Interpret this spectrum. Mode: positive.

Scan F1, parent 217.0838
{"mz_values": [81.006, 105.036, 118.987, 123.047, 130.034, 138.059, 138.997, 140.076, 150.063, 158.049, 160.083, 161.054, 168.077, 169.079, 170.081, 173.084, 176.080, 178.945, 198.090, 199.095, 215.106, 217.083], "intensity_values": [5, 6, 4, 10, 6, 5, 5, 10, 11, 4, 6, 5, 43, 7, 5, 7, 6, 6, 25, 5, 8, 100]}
Small ions: 168.077 C7H10N3O2+. No confident formula. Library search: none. Eluted at 0.3 min.

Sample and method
Acquired on: impact HD
Study design: and exo-metabolomes of different Pseudo-nitzschia multistriata diatom strains were profiled by LC-MS/MS. Cell pellets (endometabolome) and culture medium extracts (exometabolome) from many strains were analysed, together with medium blanks and QC runs.
Preparation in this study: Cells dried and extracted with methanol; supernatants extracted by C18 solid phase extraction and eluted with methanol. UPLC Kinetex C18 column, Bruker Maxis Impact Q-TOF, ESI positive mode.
Run details: extract: methanol; C18 solid phase extraction; material: culture supernatant (exometabolome); run type: medium control
Title: Pseudo-nitzschia multistriata
Keywords: Pseudo-nitzschia, Natural Products, Endometabolome, Exometabolome
Repository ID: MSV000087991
